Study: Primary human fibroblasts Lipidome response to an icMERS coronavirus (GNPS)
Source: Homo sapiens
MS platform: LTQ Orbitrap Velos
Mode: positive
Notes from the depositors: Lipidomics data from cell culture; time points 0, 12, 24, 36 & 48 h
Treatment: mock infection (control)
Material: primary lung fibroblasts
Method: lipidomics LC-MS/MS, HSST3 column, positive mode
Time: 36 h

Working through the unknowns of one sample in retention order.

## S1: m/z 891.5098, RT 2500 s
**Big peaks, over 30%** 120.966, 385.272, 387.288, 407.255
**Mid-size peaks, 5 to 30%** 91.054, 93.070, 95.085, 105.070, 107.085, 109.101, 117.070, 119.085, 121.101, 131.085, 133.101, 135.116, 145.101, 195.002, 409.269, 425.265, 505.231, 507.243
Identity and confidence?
Assigned ions: 195.002 C3H9NaO6P+, 119.085 C9H11+, 91.054 C7H7+. Tentative composition C50H77NaO10P+. Confidence 0.80.

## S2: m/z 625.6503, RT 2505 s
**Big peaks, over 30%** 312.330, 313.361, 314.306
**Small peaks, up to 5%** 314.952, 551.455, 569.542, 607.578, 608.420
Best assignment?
Tentative composition C40H83N2O2+. What was isolated is the M+2 isotope of that ion.

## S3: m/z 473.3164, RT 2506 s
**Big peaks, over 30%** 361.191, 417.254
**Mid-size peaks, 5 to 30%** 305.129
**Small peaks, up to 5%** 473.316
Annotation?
Losses from the precursor: C4H8 to 417.254. Main product ions: 417.254 C25H38O3P+, 361.191 C21H30O3P+. Ion C29H46O3P+, likely [M+H]+ of C29H45O3P; structure open. Class: Benzene and substituted derivatives. Confidence 0.70.
Candidates for C29H45O3P [M+H]+, with the chance of each: CC(C)(C)c1ccc(OP(C)(=O)Oc2ccc(C(C)(C)C)cc2C(C)(C)C)c(C(C)(C)C)c1, p=0.30 | bis(2,4-ditert-butylphenyl) methyl phosphite, COP(Oc1ccc(C(C)(C)C)cc1C(C)(C)C)Oc1ccc(C(C)(C)C)cc1C(C)(C)C, p=0.11 | Cc1cc(C(C)(C)C)c(OP(O)Oc2ccc(C(C)(C)C)cc2C(C)(C)C)c(C(C)(C)C)c1, p=0.04 | Cc1cc(C(C)(C)C)cc(C(C)(C)C)c1OP(O)Oc1ccc(C(C)(C)C)cc1C(C)(C)C, p=0.03 | something else, p=0.52

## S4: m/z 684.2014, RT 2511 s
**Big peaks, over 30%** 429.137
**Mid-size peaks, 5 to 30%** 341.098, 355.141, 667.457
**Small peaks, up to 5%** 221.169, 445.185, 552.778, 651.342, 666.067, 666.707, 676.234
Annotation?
Reads as siloxane background ion. This scan alone may not settle the call. Confidence 0.93.

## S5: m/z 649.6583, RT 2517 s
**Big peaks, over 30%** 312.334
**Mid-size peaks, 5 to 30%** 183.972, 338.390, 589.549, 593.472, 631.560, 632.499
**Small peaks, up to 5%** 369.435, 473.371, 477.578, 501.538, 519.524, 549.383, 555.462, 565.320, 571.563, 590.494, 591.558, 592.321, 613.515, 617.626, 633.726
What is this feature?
Tentative composition C42H85N2O2+. This scan alone may not settle the call. Some main peaks are unassigned, so the spectrum may be mixed.

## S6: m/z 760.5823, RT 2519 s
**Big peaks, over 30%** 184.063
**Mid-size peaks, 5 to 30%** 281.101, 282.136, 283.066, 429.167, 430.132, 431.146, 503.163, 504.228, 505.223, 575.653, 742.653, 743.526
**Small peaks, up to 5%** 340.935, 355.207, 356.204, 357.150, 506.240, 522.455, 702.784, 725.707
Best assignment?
Tentative composition C42H83NO8P+. Class: Glycerophospholipids. Confidence 0.82.

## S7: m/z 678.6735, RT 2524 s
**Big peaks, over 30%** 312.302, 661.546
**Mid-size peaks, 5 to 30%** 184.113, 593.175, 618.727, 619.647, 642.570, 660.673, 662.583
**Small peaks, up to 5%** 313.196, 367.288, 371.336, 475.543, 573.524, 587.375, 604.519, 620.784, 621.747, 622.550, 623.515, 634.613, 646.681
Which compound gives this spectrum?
Tentative composition C44H88NO3+.

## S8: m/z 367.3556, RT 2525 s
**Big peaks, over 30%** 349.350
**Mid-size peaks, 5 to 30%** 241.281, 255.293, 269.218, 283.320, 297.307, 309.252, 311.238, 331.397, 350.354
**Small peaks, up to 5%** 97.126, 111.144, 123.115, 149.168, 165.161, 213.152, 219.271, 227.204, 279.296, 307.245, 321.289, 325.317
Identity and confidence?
Tentative composition C24H47O2+.
